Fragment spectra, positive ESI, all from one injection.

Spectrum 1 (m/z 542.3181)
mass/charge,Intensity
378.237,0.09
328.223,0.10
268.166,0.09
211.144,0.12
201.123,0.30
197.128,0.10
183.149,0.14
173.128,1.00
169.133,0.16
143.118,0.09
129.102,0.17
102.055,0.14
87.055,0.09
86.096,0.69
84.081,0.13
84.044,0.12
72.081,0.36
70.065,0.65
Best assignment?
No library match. No confident formula. Fragments with one fitting formula: 143.118 C7H15N2O+, 102.055 C4H8NO2+, 87.055 C3H7N2O+, 86.096 C5H12N+, 84.081 C5H10N+, 84.044 C4H6NO+, 72.081 C4H10N+, 70.065 C4H8N+. Commonly read as 86.096 (leucine or isoleucine immonium), 70.065 (proline immonium), though other structures fit. RT 181 s.

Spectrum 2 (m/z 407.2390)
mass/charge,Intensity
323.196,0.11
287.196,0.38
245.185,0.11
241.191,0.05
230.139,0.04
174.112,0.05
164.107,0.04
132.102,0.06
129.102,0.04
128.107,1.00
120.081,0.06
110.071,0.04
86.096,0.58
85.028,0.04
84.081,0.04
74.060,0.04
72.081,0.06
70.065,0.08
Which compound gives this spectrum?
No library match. Formula candidates: C18H35N2O8+ (91% of fragment height). Neutral losses: C6H10O5 to 245.185. Fragments with one fitting formula: 120.081 C8H10N+, 86.096 C5H12N+, 72.081 C4H10N+, 70.065 C4H8N+. Commonly read as 86.096 (leucine or isoleucine immonium), though other structures fit. RT 182 s.

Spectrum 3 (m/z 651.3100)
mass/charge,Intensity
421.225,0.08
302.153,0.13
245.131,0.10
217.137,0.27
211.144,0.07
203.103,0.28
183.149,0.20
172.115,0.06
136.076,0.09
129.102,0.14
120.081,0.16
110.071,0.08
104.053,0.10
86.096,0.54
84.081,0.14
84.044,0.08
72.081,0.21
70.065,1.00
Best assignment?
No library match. No confident formula. Fragments with one fitting formula: 136.076 C8H10NO+, 120.081 C8H10N+, 110.071 C5H8N3+, 86.096 C5H12N+, 84.081 C5H10N+, 84.044 C4H6NO+, 72.081 C4H10N+, 70.065 C4H8N+. Commonly read as 120.081 (phenylalanine immonium), 86.096 (leucine or isoleucine immonium), 70.065 (proline immonium), though other structures fit. RT 193 s.

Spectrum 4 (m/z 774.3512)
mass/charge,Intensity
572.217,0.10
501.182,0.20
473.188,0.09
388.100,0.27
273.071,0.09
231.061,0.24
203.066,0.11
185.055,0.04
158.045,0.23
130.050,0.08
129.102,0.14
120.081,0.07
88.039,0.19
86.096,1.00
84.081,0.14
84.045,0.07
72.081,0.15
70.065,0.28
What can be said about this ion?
Likely formula C32H51N7O15 ([M+H]+, ion C32H52N7O15+). RT 197 s.
Fragment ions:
- 70.065 C4H8N+
- 72.081 C4H10N+
- 84.045 C4H6NO+
- 84.081 C5H10N+
- 86.096 C5H12N+
- 88.039 C3H6NO2+
- 120.081 C8H10N+
- 129.102 C6H13N2O+
- 130.050 C5H8NO3+
- 158.045 C6H8NO4+
- 203.066 C7H11N2O5+
- 231.061 C8H11N2O6+

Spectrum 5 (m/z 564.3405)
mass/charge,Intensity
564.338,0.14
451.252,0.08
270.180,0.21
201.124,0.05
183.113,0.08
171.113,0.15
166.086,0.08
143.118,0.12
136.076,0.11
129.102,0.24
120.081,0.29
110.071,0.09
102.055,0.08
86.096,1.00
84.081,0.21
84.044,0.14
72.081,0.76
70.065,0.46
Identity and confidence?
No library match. No confident formula. Fragments with one fitting formula: 143.118 C7H15N2O+, 120.081 C8H10N+, 102.055 C4H8NO2+, 86.096 C5H12N+, 84.081 C5H10N+, 84.044 C4H6NO+, 72.081 C4H10N+, 70.065 C4H8N+. Commonly read as 120.081 (phenylalanine immonium), 86.096 (leucine or isoleucine immonium), 84.081 (lysine or pipecolate immonium), though other structures fit. RT 198 s.

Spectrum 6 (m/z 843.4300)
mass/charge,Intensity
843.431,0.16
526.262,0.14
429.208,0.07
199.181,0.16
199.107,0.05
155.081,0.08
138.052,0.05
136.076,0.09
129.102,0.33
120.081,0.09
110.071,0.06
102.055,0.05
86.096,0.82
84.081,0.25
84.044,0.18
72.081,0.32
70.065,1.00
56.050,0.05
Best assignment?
Best ion formula, uncertain: C42H60N8NaO9+. This ion alone may not settle the call. RT 203 s.
Fragment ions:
- 56.050 C3H6N+
- 70.065 C4H8N+
- 72.081 C4H10N+
- 84.044 C4H6NO+
- 84.081 C5H10N+
- 86.096 C5H12N+
- 102.055 C4H8NO2+
- 110.071 C5H8N3+
- 120.081 C8H10N+
- 129.102 C6H13N2O+
- 136.076 C8H10NO+
- 155.081 C7H11N2O2+
- 199.107 C9H15N2O3+
- 199.181 C11H23N2O+
- 843.431 precursor

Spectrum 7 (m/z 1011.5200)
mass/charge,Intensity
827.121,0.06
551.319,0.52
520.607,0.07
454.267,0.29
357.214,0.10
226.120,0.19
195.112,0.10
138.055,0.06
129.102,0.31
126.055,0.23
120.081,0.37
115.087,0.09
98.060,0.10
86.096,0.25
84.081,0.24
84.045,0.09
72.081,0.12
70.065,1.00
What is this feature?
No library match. No confident formula. Fragments with one fitting formula: 138.055 C7H8NO2+, 126.055 C6H8NO2+, 120.081 C8H10N+, 115.087 C5H11N2O+, 86.096 C5H12N+, 84.081 C5H10N+, 84.045 C4H6NO+, 72.081 C4H10N+, 70.065 C4H8N+. Commonly read as 120.081 (phenylalanine immonium), 86.096 (leucine or isoleucine immonium), 84.081 (lysine or pipecolate immonium), though other structures fit. RT 207 s.

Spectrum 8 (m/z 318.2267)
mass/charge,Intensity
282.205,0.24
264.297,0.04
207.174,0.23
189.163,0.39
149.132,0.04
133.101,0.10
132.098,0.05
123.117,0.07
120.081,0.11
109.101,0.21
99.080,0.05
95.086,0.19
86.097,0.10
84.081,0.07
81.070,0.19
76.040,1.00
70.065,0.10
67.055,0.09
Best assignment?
Likely formula C16H31NO5 ([M+H]+, ion C16H32NO5+). RT 208 s.
Fragment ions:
- 67.055 C5H7+
- 70.065 C4H8N+
- 76.040 C2H6NO2+
- 81.070 C6H9+
- 84.081 C5H10N+
- 86.097 C5H12N+
- 95.086 C7H11+
- 99.080 C6H11O+
- 109.101 C8H13+
- 120.081 C8H10N+
- 123.117 C9H15+
- 133.101 C10H13+
- 149.132 C11H17+
- 189.163 C14H21+
- 207.174 C14H23O+
- 282.205 C16H28NO3+ loss of 2 H2O

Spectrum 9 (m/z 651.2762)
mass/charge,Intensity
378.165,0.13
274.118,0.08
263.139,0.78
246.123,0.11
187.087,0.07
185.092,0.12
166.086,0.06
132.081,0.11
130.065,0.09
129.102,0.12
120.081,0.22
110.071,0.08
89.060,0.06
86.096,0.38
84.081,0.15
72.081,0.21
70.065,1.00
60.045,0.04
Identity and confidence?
[M+H]+ of C32H38N6O9; a weak lead is NC(CO)C(=O)NC(Cc1c[nH]c2ccccc12)C(=O)NC(CC(=O)O)C(=O)N1CCCC1C(=O)NC(Cc1ccccc1)C(=O)O or something close to it. RT 212 s.
Possible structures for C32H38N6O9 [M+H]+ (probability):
- NC(CO)C(=O)NC(Cc1c[nH]c2ccccc12)C(=O)NC(CC(=O)O)C(=O)N1CCCC1C(=O)NC(Cc1ccccc1)C(=O)O: 0.18
- not listed: 0.82
Fragment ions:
- 70.065 C4H8N+
- 72.081 C4H10N+
- 84.081 C5H10N+
- 86.096 C5H12N+
- 110.071 C5H8N3+
- 120.081 C8H10N+
- 129.102 C6H13N2O+
- 130.065 C9H8N+
- 132.081 C9H10N+
- 166.086 C9H12NO2+
- 185.092 C8H13N2O3+
- 187.087 C11H11N2O+
- 246.123 C13H16N3O2+
- 263.139 C14H19N2O3+
- 274.118 C14H16N3O3+
- 378.165 C18H24N3O6+

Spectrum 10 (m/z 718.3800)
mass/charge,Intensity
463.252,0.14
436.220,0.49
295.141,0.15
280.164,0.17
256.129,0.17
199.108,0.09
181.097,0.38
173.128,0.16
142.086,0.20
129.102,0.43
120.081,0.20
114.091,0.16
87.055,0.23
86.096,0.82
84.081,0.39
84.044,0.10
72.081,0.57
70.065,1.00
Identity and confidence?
Likely formula C34H51N7O10 ([M+H]+, ion C34H52N7O10+). RT 212 s.
Possible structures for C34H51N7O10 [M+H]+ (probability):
- CC(=O)NC(C(=O)NC(CC(N)=O)C(=O)N1CCCC1C(=O)NC(C(=O)NC(C(=O)NC(Cc1ccccc1)C(=O)O)C(C)C)C(C)O)C(C)C (in silico): 0.18
- not listed: 0.82
Fragment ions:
- 70.065 C4H8N+
- 72.081 C4H10N+
- 84.044 C4H6NO+
- 84.081 C5H10N+
- 86.096 C5H12N+
- 87.055 C3H7N2O+
- 114.091 C6H12NO+
- 120.081 C8H10N+
- 129.102 C6H13N2O+
- 142.086 C7H12NO2+
- 173.128 C8H17N2O2+
- 181.097 C9H13N2O2+
- 199.108 C9H15N2O3+

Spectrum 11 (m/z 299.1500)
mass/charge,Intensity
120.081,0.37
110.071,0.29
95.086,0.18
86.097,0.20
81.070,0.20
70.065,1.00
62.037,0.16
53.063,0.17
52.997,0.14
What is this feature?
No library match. Formula candidates: C16H19N4O2+ (83% of fragment height). The first would be C16H18N4O2 as [M+H]+. If C16H19N4O2+: fragments: 120.081 C8H10N+, 110.071 C5H8N3+, 95.086 C7H11+, 86.097 C5H12N+, 81.070 C6H9+, 70.065 C4H8N+. RT 212 s.

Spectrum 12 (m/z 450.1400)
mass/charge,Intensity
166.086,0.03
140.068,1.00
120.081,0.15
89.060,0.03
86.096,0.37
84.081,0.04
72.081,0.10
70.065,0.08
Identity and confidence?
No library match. No confident formula. Fragments with one fitting formula: 120.081 C8H10N+, 86.096 C5H12N+, 72.081 C4H10N+, 70.065 C4H8N+. Commonly read as 120.081 (phenylalanine immonium), 86.096 (leucine or isoleucine immonium), though other structures fit. RT 217 s.

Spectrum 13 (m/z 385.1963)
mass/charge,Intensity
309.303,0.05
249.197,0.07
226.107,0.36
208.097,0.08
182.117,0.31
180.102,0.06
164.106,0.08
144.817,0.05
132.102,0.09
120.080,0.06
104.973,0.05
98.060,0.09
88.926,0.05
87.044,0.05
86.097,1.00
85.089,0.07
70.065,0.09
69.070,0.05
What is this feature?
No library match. Formula candidates: C18H29N2O7+ (85% of fragment height). The first would be C18H28N2O7 as [M+H]+. If C18H29N2O7+: main product ions: 249.197 C15H25N2O+, 226.107 C11H16NO4+, 208.097 C11H14NO3+, 182.117 C10H16NO2+, 180.102 C10H14NO2+, 164.106 C10H14NO+, 132.102 C6H14NO2+, 120.080 C8H10N+, 98.060 C5H8NO+, 87.044 C4H7O2+, 86.097 C5H12N+, 70.065 C4H8N+, 69.070 C5H9+. Neutral losses: C8H13NO5 to 182.117. RT 219 s.

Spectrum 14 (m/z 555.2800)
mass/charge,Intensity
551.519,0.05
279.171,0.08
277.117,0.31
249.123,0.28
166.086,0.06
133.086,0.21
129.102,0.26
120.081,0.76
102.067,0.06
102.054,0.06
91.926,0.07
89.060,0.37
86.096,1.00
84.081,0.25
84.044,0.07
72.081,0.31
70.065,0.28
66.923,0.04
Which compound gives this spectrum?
Likely formula C29H38N4O7 ([M+H]+, ion C29H39N4O7+). RT 225 s.
Fragment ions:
- 70.065 C4H8N+
- 72.081 C4H10N+
- 84.044 C4H6NO+
- 84.081 C5H10N+
- 86.096 C5H12N+
- 102.054 C4H8NO2+
- 120.081 C8H10N+
- 129.102 C6H13N2O+
- 166.086 C9H12NO2+
- 249.123 C13H17N2O3+
- 277.117 C14H17N2O4+
- 279.171 C15H23N2O3+

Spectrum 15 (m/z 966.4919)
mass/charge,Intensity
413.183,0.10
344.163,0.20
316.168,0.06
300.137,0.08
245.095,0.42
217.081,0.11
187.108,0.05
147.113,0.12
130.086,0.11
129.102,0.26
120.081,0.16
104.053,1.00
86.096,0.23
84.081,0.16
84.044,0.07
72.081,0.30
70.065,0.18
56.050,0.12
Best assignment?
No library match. No confident formula. Fragments with one fitting formula: 147.113 C6H15N2O2+, 130.086 C6H12NO2+, 120.081 C8H10N+, 86.096 C5H12N+, 84.081 C5H10N+, 84.044 C4H6NO+, 72.081 C4H10N+, 70.065 C4H8N+, 56.050 C3H6N+. Commonly read as 120.081 (phenylalanine immonium), 86.096 (leucine or isoleucine immonium), 84.081 (lysine or pipecolate immonium), though other structures fit. RT 232 s.

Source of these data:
Source: Homo sapiens
MS platform: Q Exactive
Material: saliva
Time: waking
Extract: 80% methanol
Data set: SEED - Saliva Dataset
